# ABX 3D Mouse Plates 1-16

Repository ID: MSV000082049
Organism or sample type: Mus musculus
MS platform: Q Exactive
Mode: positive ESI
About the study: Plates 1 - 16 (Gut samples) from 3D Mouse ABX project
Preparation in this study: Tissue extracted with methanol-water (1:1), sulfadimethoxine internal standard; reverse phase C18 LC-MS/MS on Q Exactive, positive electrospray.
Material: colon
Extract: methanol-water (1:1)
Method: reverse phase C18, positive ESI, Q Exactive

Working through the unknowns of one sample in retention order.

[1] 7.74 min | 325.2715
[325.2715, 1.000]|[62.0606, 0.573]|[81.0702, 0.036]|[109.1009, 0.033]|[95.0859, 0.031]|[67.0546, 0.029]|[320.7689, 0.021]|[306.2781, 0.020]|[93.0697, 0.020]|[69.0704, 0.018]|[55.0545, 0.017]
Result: By mass alone: 109.1009 C8H13+, 95.0859 C7H11+, 81.0702 C6H9+, 67.0546 C5H7+, 62.0606 C2H8NO+. No confident formula. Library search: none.

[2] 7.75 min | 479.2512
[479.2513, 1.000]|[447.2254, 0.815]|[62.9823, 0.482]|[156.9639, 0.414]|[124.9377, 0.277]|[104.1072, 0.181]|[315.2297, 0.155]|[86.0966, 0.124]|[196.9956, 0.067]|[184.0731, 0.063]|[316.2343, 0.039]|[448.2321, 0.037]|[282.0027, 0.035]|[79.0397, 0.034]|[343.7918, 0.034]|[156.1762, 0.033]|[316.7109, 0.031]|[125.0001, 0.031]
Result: Precursor loses CH4O to 447.2254. By mass alone: 104.1072 C5H14NO+, 86.0966 C5H12N+. No confident formula. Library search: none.

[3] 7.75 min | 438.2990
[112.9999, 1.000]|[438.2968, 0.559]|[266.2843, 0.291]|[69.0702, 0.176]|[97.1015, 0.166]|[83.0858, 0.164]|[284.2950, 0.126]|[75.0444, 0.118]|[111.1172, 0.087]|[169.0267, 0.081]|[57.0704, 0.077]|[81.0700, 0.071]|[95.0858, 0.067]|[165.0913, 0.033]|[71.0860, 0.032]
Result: Tentatively the lipid LPE O-16:1 (C21H44NO6P, [M+H]+). This scan alone may not settle the call.
Assigned peaks: 57.0704 = C4H9+; 69.0702 = C5H9+; 75.0444 = C3H7O2+; 81.0700 = C6H9+; 83.0858 = C6H11+; 95.0858 = C7H11+; 97.1015 = C7H13+; 111.1172 = C8H15+; 112.9999 = CH6O4P+; 169.0267 = C4H10O5P+; 266.2843 = C18H36N+; 284.2950 = C18H38NO+; 438.2968 = precursor

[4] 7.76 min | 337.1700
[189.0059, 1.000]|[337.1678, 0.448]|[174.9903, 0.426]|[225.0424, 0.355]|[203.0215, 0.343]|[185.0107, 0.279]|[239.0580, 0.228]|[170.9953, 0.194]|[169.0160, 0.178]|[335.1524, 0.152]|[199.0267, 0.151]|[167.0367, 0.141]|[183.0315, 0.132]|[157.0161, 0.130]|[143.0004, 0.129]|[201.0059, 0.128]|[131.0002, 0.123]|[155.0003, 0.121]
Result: Probably not a sample metabolite as such: nickel adduct ion, NiC15H35O2S+.

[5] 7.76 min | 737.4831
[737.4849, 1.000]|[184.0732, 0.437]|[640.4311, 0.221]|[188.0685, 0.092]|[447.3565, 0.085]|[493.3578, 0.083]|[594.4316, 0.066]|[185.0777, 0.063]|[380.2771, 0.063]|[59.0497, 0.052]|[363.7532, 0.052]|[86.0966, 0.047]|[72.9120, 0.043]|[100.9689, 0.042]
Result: By mass alone: 86.0966 C5H12N+, 59.0497 C3H7O+. No confident formula. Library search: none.

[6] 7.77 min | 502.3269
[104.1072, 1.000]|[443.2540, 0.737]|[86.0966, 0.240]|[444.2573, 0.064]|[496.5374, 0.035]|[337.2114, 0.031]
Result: Ion C24H50NNaO6P+, likely [M+Na]+ of C24H50NO6P; structure open. Class: Glycerophospholipids.
Assigned peaks: 86.0966 = C5H12N+; 104.1072 = C5H14NO+; 443.2540 = C21H41NaO6P+ loss of C3H9N

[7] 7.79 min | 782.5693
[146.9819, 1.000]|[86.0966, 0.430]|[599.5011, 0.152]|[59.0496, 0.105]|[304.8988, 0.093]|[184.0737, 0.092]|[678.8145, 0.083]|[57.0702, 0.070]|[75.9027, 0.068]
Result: Likely the lipid PC 34:1 (C42H82NO8P, [M+Na]+).
Assigned peaks: 57.0702 = C4H9+; 59.0496 = C3H7O+; 86.0966 = C5H12N+; 146.9819 = C2H5NaO4P+; 599.5011 = C37H68NaO4+

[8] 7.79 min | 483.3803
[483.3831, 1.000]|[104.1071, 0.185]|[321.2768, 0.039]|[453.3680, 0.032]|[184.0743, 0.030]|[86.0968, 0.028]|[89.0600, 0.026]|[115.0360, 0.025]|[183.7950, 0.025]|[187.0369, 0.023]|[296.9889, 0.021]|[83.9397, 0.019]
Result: By mass alone: 104.1071 C5H14NO+, 89.0600 C4H9O2+, 86.0968 C5H12N+. No confident formula. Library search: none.

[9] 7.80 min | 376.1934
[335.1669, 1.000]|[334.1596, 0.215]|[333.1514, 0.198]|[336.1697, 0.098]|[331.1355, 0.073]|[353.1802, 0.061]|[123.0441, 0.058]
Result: Formula candidates: C21H30NO3S+ 0.42. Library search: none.

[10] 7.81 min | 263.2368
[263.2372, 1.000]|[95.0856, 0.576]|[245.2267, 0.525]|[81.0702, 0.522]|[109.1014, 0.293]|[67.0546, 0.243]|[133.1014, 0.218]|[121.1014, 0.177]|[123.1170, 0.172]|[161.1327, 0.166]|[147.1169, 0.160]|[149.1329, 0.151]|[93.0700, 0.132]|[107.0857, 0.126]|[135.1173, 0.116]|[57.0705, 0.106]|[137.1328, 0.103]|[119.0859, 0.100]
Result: Ion formula C18H31O+; adduct and structure open. Class: Fatty Acyls.
Assigned peaks: 57.0705 = C4H9+; 67.0546 = C5H7+; 81.0702 = C6H9+; 93.0700 = C7H9+; 95.0856 = C7H11+; 107.0857 = C8H11+; 109.1014 = C8H13+; 119.0859 = C9H11+; 121.1014 = C9H13+; 123.1170 = C9H15+; 133.1014 = C10H13+; 135.1173 = C10H15+; 137.1328 = C10H17+; 147.1169 = C11H15+; 149.1329 = C11H17+; 161.1327 = C12H17+; 245.2267 = C18H29+ loss of H2O; 263.2372 = precursor

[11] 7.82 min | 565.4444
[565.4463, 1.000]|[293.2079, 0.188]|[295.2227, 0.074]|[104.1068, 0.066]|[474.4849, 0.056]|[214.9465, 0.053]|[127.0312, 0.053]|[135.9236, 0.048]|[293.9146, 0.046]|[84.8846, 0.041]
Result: Tentative composition C32H62NaO6+. This scan alone may not settle the call.

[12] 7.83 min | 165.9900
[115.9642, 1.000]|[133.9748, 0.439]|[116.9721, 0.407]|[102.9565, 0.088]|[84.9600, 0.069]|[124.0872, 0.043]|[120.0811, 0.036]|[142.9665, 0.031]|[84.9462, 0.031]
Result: Likely inorganic or metal-containing ion.

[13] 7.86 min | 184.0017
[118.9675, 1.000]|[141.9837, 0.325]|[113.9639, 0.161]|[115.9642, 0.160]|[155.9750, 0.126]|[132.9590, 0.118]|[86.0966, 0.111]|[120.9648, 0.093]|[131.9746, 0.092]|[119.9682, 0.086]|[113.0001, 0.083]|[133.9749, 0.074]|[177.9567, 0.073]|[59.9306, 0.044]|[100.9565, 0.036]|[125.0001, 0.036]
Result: Likely inorganic or metal-containing ion.

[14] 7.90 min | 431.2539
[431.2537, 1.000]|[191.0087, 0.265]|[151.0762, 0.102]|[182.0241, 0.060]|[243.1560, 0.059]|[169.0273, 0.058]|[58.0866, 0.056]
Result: Ion C20H41NaO6P+, likely [M+Na]+ of C20H41O6P; structure open. This scan alone may not settle the call.
Assigned peaks: 151.0762 = C9H11O2+; 191.0087 = C4H9NaO5P+; 431.2537 = precursor
Structure candidates for C20H41O6P [M+Na]+, most likely first: CCCCCCCCCCCCCCCC1OCC(COP(=O)(O)OC)O1 (in silico): 10%; other: 90%

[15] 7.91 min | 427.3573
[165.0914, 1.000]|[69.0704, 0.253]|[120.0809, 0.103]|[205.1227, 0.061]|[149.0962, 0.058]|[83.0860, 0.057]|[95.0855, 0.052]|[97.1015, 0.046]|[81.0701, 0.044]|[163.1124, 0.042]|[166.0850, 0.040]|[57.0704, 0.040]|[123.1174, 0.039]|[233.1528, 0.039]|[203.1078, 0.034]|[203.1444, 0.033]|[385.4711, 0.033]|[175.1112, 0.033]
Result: Formula candidates: C29H47O2+ 0.79. Under C29H47O2+: peaks explained: 205.1227 C13H17O2+, 165.0914 C10H13O2+, 163.1124 C11H15O+, 149.0962 C10H13O+, 97.1015 C7H13+, 95.0855 C7H11+, 83.0860 C6H11+, 81.0701 C6H9+, 69.0704 C5H9+. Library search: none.
